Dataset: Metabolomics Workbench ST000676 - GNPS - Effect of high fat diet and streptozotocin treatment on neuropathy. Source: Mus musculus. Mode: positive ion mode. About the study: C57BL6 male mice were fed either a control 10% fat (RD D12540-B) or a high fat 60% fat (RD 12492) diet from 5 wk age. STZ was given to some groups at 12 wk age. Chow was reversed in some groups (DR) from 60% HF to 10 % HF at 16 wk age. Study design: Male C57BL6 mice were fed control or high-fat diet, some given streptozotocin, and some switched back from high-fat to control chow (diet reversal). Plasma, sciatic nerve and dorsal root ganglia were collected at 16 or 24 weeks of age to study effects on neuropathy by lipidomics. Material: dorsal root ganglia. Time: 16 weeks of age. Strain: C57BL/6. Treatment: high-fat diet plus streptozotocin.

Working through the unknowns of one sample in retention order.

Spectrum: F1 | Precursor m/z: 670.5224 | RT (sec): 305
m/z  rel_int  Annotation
119.0869  23  C9H11+
135.0845  10
239.2363  37  C16H31O+
300.3252  59  C19H42NO+
383.2391  18
385.2939  100  C22H41O5+
397.2592  116  C22H37O6+
453.3597  102  C27H49O5+
467.3739  95  C28H51O5+
481.3911  149  C29H53O5+ (loss of C9H19NO3)
495.4062  134  C30H55O5+ (loss of C8H17NO3)
501.3555  72
519.3664  222
612.4741  11
635.4628  17
653.3969  9
653.4395  190
653.4657  59
670.5247  999  precursor
Interpretation: Best ion formula, uncertain: C38H72NO8+.

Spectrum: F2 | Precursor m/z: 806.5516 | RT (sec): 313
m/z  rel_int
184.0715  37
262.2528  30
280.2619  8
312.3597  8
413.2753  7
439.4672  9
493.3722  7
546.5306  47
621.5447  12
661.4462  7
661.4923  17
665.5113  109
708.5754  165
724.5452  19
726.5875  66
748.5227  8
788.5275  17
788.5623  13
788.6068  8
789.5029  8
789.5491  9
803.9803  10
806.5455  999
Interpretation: Losses from the precursor: HPO3 to 726.5875, H3PO4 to 708.5754.

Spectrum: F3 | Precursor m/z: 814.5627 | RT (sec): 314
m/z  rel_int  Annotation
184.0722  72  C5H15NO4P+
339.2896  506  C21H39O3+
361.2742  276  C23H37O3+
368.3880  85  C24H50NO+
623.5092  23
625.4990  46
671.5110  52
755.5763  21
756.5323  50
779.5016  25
779.5439  55
779.6070  42
797.5003  50
797.5320  182  C44H78O10P+ (loss of NH3)
797.5948  27
811.9688  23
814.5544  999  precursor
Interpretation: Best ion formula, uncertain: C44H81NO10P+.

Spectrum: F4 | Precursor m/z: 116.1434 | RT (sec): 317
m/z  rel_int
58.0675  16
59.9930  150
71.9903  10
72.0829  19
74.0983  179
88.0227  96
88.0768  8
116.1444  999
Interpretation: Best ion formula, uncertain: C7H18N+. This spectrum alone may not be enough to confirm it.

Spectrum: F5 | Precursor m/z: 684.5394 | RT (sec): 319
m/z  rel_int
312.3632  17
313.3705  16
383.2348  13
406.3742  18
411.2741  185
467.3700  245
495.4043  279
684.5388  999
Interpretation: Not annotated.

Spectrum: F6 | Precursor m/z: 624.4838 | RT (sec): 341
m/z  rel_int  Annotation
298.3448  71  C20H44N+
351.2156  229  C20H31O5+
607.4539  999  C36H63O7+ (loss of NH3)
624.4881  478  precursor
Interpretation: Best ion formula, uncertain: C36H66NO7+.

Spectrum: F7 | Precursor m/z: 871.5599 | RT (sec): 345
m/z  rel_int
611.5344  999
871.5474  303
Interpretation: Best ion formula, uncertain: C47H84O12P+. A better scan would help confirm this.

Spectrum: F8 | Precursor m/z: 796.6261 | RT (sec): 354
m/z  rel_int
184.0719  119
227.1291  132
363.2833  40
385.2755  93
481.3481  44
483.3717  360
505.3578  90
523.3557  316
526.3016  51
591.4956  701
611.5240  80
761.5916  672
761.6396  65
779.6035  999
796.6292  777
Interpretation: Losses from the precursor: NH3 to 779.6035, H2O + NH3 to 761.5916.

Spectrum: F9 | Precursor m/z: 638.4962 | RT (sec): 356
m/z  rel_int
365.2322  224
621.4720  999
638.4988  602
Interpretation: Losses from the precursor: NH3 to 621.4720. Tentative formulas, best first: C37H68NO7+ (score 0.88, explains 90%); C35H69NNaO7+ (score 0.09, explains 90%). The first would be C37H64O7 as [M+NH4]+. Assuming C37H68NO7+: assigned ions: 621.4720 C37H65O7+, 365.2322 C21H33O5+.

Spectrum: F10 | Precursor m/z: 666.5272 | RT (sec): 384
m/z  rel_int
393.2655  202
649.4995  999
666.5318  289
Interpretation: Losses from the precursor: NH3 to 649.4995. Tentative formulas, best first: C39H72NO7+ (score 0.88, explains 94%). The first would be C39H68O7 as [M+NH4]+. Assuming C39H72NO7+: assigned ions: 649.4995 C39H69O7+, 393.2655 C23H37O5+.

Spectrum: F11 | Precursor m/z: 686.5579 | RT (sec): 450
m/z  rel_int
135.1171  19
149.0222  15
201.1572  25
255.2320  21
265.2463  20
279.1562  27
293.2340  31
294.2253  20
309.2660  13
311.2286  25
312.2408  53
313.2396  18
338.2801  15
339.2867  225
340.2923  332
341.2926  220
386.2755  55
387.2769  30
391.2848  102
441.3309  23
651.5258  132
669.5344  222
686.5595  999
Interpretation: Losses from the precursor: NH3 to 669.5344, H2O + NH3 to 651.5258. By mass alone: 135.1171 C10H15+.

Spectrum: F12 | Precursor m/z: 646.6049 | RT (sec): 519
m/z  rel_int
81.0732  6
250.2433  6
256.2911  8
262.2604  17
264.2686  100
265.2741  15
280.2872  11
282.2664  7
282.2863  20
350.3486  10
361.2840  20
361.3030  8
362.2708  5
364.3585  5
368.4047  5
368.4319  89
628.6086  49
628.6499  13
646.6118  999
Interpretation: The ion is C40H81NNaO3+. This ion alone may not settle the call.

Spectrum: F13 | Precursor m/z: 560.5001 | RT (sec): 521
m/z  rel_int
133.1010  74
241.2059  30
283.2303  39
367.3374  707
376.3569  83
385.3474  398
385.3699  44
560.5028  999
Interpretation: Best ion formula, uncertain: C36H66NO3+.

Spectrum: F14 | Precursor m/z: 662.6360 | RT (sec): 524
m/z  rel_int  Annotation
264.2687  195  C18H34N+
265.2726  63
287.2324  109
341.3059  289  C21H41O3+
361.2772  110
384.4211  49  C25H54NO+
627.5302  86
644.6337  999  C43H82NO2+ (loss of H2O)
645.5085  46
645.5502  130
645.5784  111
Interpretation: Tentatively the lipid Cer 43:2;O2 (C43H83NO3, [M+H]+).

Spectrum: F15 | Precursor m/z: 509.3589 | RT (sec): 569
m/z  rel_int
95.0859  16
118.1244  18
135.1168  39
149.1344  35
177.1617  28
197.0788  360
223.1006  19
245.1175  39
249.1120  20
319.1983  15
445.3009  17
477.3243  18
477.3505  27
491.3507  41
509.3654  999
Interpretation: Losses from the precursor: H2O to 491.3507. By mass alone: 135.1168 C10H15+.

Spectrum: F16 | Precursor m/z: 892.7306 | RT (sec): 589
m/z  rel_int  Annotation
311.2423  72
547.4697  999  C35H63O4+
571.4694  63  C37H63O4+
573.4899  45  C37H65O4+
575.5077  119
577.5162  582  C37H69O4+
579.5356  140  C37H71O4+
591.4974  358  C37H67O5+
593.5105  311  C37H69O5+
595.4702  165  C39H63O4+
601.5166  158  C39H69O4+
619.5261  525  C39H71O5+
621.4867  172  C41H65O4+
647.5036  152  C43H67O4+
857.7509  99
875.7537  732
Interpretation: Best ion formula, uncertain: C57H98NO6+.

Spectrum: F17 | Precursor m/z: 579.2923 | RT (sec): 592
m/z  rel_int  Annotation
301.1408  999  C16H22NaO4+
579.2909  153  precursor
Interpretation: Best ion formula, uncertain: C32H44NaO8+. A better scan would help confirm this.

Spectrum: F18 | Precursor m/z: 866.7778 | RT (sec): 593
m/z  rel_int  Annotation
313.2714  16  C19H37O3+
467.3704  50
482.4599  46  C30H60NO3+
521.4544  14  C33H61O4+
547.4704  23
551.5012  333  C35H67O4+
565.4819  31  C35H65O5+
575.5004  190
579.5232  45
593.5107  210  C37H69O5+
807.5835  15
831.7604  18
849.7492  31  C53H101O7+ (loss of NH3)
866.7766  999  precursor
Interpretation: Best ion formula, uncertain: C53H104NO7+.

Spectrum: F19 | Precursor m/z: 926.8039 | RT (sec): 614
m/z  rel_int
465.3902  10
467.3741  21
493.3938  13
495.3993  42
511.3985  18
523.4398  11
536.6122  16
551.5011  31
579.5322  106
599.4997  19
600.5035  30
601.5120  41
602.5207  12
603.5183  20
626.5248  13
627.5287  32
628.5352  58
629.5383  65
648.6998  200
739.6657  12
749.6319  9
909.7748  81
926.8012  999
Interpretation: Best ion formula, uncertain: C59H106NO6+. Likely class: Glycerolipids. The selected precursor is its M+2 isotope peak.

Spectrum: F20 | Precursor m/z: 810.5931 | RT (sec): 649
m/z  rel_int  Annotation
124.9965  6
133.0920  6
184.0726  61
264.2684  36
282.2782  6  C18H36NO+
523.4863  13  C35H64NaO+
537.5029  28  C36H66NaO+
551.5133  13  C37H68NaO+
552.5128  8  C36H67NNaO+
553.5151  12
566.6481  12
600.6013  15  C39H79NNaO+
612.6152  24
625.5176  16
627.5255  43
630.6179  77
630.6399  29
632.6327  9
648.6058  9
648.6367  21
751.4962  16
751.5459  9
792.6695  134
793.5358  11
793.5702  7  C44H83NaO8P+ (loss of NH3)
793.7451  12
807.9711  9
810.5915  999  precursor
Interpretation: Best ion formula, uncertain: C44H86NNaO8P+.
